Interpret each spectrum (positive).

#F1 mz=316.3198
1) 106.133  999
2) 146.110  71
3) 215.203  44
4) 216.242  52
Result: Tentative composition C19H42NO2+. A better scan would help confirm this. Some main peaks are unassigned, so the spectrum may be mixed. Observed at 11.4 min.

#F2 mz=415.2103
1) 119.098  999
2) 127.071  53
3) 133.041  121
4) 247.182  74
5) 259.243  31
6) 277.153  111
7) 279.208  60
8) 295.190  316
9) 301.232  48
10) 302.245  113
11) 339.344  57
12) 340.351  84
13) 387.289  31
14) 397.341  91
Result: Tentative composition C22H32NaO6+. A better scan would help confirm this. Some main peaks are unassigned, so the spectrum may be mixed. Observed at 11.4 min.

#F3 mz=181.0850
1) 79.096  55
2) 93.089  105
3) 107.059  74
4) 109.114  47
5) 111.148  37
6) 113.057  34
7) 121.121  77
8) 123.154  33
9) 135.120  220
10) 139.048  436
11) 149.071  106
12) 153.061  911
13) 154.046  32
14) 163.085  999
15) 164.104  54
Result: Tentative composition C10H13O3+. A better scan would help confirm this. Some main peaks are unassigned, so the spectrum may be mixed. Observed at 11.4 min.

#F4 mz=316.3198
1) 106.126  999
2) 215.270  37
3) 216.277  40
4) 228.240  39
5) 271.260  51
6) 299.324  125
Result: Tentative composition C19H42NO2+. A better scan would help confirm this. Some main peaks are unassigned, so the spectrum may be mixed. Observed at 11.5 min.

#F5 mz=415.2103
1) 119.107  999 = C6H15O2+
2) 127.090  58
3) 133.078  126
4) 151.092  32
5) 247.149  64 = C19H19+ loss of C5H12O6
6) 259.203  38
7) 277.169  99
8) 279.215  56
9) 295.215  353
10) 301.248  54
11) 302.271  138
12) 303.276  31
13) 322.366  39
14) 339.345  69
15) 340.409  89
16) 383.250  32
17) 387.231  33
18) 396.466  38
19) 397.347  93
Result: Tentative composition C24H31O6+. A better scan would help confirm this. Observed at 11.5 min.

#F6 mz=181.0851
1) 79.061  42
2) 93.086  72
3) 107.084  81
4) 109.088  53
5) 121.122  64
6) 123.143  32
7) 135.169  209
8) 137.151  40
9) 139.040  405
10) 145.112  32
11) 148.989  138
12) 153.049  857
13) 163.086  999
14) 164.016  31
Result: Tentative composition C10H13O3+. A better scan would help confirm this. Some main peaks are unassigned, so the spectrum may be mixed. Observed at 11.5 min.

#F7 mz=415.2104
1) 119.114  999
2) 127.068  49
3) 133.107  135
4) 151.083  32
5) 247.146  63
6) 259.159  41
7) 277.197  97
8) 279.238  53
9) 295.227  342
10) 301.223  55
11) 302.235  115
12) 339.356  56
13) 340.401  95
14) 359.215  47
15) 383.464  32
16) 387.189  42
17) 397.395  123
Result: Tentative composition C24H31O6+. A better scan would help confirm this. Some main peaks are unassigned, so the spectrum may be mixed. Observed at 11.5 min.

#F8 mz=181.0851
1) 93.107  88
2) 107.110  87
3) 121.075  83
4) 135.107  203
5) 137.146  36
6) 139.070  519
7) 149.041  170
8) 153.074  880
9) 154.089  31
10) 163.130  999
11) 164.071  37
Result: Tentative composition C10H13O3+. A better scan would help confirm this. Some main peaks are unassigned, so the spectrum may be mixed. Observed at 11.5 min.

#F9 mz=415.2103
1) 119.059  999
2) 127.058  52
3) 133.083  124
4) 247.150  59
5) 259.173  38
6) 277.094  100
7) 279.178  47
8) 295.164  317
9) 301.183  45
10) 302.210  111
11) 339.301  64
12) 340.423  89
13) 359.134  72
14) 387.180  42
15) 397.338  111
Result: Tentative composition C24H31O6+. A better scan would help confirm this. Some main peaks are unassigned, so the spectrum may be mixed. Observed at 11.5 min.

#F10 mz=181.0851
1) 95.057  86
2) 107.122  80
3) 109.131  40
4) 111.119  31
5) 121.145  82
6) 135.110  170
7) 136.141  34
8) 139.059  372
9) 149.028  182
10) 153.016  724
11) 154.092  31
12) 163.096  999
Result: Tentative composition C10H13O3+. A better scan would help confirm this. Some main peaks are unassigned, so the spectrum may be mixed. Observed at 11.5 min.

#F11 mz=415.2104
1) 119.086  999 = C9H11+
2) 127.043  60
3) 133.071  125
4) 151.076  35
5) 247.116  88 = C11H19O6+ loss of C13H12
6) 259.123  33
7) 277.141  114 = C16H21O4+ loss of C8H10O2
8) 279.227  50
9) 295.136  331
10) 301.218  56 = C20H29O2+ loss of C4H2O4
11) 302.207  131
12) 339.341  44
13) 340.342  97
14) 359.165  86
15) 383.458  38
16) 387.081  54
17) 397.313  130
Result: Tentative composition C24H31O6+. A better scan would help confirm this. Observed at 11.5 min.

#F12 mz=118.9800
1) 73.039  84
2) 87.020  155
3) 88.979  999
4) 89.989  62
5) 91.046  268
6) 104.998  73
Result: Likely inorganic or metal-containing ion. A better scan would help confirm this. Observed at 11.5 min.

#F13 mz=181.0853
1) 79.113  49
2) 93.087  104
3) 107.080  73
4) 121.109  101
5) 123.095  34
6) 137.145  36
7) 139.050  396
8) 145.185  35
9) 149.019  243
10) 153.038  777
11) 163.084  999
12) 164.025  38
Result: Tentative composition C10H13O3+. A better scan would help confirm this. Some main peaks are unassigned, so the spectrum may be mixed. Observed at 11.5 min.

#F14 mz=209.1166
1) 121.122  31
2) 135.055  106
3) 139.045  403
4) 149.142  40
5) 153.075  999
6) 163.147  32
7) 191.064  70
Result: Tentative composition C12H17O3+. A better scan would help confirm this. Some main peaks are unassigned, so the spectrum may be mixed. Observed at 11.5 min.

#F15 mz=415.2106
1) 119.108  999 = C6H15O2+
2) 127.061  45
3) 133.083  119
4) 151.127  30
5) 247.157  61
6) 259.180  46
7) 277.124  90
8) 279.238  55
9) 295.198  293
10) 301.280  45
11) 302.244  122
12) 322.350  30
13) 339.378  42
14) 340.414  78
15) 355.247  31
16) 359.309  61
17) 383.235  42
18) 387.239  46
19) 397.356  108
Result: Tentative composition C24H31O6+. A better scan would help confirm this. Observed at 11.5 min.

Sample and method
Species: Homo sapiens
Instrument: LTQ Orbitrap Velos (Thermo Scientific)
Study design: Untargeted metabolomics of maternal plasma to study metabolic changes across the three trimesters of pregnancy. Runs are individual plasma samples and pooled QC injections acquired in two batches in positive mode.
This injection: material: maternal plasma
Title: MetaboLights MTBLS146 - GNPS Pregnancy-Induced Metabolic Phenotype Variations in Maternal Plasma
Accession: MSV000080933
